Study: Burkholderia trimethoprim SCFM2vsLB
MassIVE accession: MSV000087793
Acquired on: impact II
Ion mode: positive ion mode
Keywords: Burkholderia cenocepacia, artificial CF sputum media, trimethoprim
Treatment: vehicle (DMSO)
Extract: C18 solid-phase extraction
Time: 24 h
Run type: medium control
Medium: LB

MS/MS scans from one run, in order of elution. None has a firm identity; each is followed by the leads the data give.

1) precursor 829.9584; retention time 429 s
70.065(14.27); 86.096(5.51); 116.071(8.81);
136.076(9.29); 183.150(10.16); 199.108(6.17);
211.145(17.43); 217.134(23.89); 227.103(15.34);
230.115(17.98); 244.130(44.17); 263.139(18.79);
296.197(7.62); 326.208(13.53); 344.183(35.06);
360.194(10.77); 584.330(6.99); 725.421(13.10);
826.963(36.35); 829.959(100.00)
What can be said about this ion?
Low-mass fragments fit 136.076 C8H10NO+, 116.071 C5H10NO2+, 86.096 C5H12N+, 70.065 C4H8N+. Commonly read as 136.076 (tyrosine immonium), 70.065 (proline immonium), though other structures fit.

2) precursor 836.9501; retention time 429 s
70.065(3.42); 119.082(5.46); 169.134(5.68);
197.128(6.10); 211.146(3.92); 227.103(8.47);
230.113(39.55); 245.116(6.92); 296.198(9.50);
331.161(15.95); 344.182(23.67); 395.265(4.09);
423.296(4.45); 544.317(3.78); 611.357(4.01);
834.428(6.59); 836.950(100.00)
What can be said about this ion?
Low-mass fragments fit 169.134 C9H17N2O+, 119.082 C4H11N2O2+, 70.065 C4H8N+.

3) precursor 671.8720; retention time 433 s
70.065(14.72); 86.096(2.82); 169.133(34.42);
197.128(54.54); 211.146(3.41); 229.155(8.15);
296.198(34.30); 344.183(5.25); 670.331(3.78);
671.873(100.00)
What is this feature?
Low-mass fragments fit 169.133 C9H17N2O+, 86.096 C5H12N+, 70.065 C4H8N+. Commonly read as 70.065 (proline immonium), though other structures fit.

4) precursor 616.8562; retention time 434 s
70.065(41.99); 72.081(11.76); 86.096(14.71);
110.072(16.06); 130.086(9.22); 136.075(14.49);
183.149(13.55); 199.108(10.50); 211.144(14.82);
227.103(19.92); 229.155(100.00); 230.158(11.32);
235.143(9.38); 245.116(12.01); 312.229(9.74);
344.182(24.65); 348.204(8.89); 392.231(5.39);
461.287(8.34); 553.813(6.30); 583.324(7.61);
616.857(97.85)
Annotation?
Low-mass fragments fit 130.086 C6H12NO2+, 86.096 C5H12N+, 72.081 C4H10N+, 70.065 C4H8N+. Commonly read as 70.065 (proline immonium), though other structures fit.

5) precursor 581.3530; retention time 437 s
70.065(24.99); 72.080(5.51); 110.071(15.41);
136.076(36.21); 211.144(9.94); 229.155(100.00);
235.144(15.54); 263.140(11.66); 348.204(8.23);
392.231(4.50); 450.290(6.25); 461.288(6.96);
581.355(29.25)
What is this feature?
Low-mass fragments fit 136.076 C8H10NO+, 72.080 C4H10N+, 70.065 C4H8N+. Commonly read as 136.076 (tyrosine immonium), 70.065 (proline immonium), though other structures fit.

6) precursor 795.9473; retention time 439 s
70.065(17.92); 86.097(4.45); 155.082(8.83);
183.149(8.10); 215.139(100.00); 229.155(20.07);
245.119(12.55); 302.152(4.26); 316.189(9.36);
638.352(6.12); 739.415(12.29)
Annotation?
Low-mass fragments fit 155.082 C7H11N2O2+, 70.065 C4H8N+. Commonly read as 70.065 (proline immonium), though other structures fit.

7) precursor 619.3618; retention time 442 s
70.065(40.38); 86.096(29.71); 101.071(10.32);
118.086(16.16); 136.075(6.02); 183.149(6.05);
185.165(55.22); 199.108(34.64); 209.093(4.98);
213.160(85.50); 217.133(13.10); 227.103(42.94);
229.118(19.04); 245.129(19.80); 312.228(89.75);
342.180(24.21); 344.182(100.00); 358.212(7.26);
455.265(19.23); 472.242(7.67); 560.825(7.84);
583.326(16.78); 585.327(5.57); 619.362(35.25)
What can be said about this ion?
Low-mass fragments fit 118.086 C5H12NO2+, 101.071 C4H9N2O+, 86.096 C5H12N+, 70.065 C4H8N+. Commonly read as 86.096 (leucine or isoleucine immonium), 70.065 (proline immonium), though other structures fit.

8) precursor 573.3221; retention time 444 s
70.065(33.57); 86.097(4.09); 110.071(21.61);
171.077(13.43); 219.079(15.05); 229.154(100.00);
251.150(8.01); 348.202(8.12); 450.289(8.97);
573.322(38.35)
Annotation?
Tentative formulas, best first: C25H45N6O9+ (score 0.84, explains 92%). If right, neutral C25H44N6O9, [M+H]+. If C25H45N6O9+: assigned ions: 251.150 C12H19N4O2+, 229.154 C11H21N2O3+, 219.079 C16H11O+, 171.077 C7H11N2O3+, 110.071 C5H8N3+, 86.097 C5H12N+, 70.065 C4H8N+.

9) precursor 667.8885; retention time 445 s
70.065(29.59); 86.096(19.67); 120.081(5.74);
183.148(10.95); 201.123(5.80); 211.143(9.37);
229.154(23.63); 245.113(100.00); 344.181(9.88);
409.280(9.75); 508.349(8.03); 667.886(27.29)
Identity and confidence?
Low-mass fragments fit 120.081 C8H10N+, 86.096 C5H12N+, 70.065 C4H8N+. Commonly read as 86.096 (leucine or isoleucine immonium), 70.065 (proline immonium), though other structures fit.

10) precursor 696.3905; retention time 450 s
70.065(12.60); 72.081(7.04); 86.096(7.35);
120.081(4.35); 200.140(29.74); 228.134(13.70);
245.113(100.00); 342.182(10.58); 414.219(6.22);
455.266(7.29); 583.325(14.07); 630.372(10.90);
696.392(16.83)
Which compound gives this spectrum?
Low-mass fragments fit 86.096 C5H12N+, 72.081 C4H10N+, 70.065 C4H8N+.

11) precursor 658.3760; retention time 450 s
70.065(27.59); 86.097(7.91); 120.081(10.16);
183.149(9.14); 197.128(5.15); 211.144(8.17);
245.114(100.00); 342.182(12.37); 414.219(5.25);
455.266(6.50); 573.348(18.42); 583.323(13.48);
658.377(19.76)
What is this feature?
Low-mass fragments fit 86.097 C5H12N+, 70.065 C4H8N+. Commonly read as 70.065 (proline immonium), though other structures fit.

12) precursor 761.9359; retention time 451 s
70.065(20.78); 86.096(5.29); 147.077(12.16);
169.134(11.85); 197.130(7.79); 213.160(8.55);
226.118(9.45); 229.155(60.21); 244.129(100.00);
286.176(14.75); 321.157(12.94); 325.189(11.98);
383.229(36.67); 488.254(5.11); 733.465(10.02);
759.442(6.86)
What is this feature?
Low-mass fragments fit 86.096 C5H12N+, 70.065 C4H8N+. Commonly read as 70.065 (proline immonium), though other structures fit.

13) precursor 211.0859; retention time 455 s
115.054(3.41) = C9H7+ loss of C4H4N2O; 167.060(10.33) = C11H7N2+ loss of C2H4O; 169.076(49.02) = C11H9N2+ loss of C2H2O;
193.077(43.33); 211.086(100.00) = C13H11N2O+ precursor
What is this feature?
Likely 1-acetyl beta carboline, CC(=O)c1nccc2c1[nH]c1ccccc12 (C13H10N2O, [M+H]+). (p = 0.74).
Possible structures for C13H10N2O [M+H]+ (probability): 1-acetyl beta carboline, CC(=O)c1nccc2c1[nH]c1ccccc12: 0.74 | 1-(3H-benzo[e]benzimidazol-2-yl)ethanone, CC(=O)c1nc2c(ccc3ccccc32)[nH]1: 0.05 | not listed: 0.21

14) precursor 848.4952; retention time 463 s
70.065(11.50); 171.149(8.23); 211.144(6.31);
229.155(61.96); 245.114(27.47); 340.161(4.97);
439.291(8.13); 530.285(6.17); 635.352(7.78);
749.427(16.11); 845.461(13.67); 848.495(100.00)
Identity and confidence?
Low-mass fragments fit 171.149 C9H19N2O+, 70.065 C4H8N+. Commonly read as 70.065 (proline immonium), though other structures fit.

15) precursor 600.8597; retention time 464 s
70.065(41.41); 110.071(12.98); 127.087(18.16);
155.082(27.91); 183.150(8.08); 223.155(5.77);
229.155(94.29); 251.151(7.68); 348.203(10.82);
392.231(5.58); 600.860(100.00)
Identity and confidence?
Low-mass fragments fit 155.082 C7H11N2O2+, 127.087 C6H11N2O+, 70.065 C4H8N+. Commonly read as 70.065 (proline immonium), though other structures fit.

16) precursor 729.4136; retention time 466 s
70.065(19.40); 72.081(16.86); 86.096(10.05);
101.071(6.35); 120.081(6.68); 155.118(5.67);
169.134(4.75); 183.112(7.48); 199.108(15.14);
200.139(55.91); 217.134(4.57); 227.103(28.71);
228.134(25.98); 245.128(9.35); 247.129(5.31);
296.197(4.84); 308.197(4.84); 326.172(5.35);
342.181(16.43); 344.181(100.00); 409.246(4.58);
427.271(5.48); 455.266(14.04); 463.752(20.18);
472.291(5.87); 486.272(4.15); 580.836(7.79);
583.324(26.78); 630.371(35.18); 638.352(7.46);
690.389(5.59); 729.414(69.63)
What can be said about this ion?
Low-mass fragments fit 155.118 C8H15N2O+, 120.081 C8H10N+, 101.071 C4H9N2O+, 86.096 C5H12N+, 72.081 C4H10N+, 70.065 C4H8N+. Commonly read as 70.065 (proline immonium), though other structures fit.
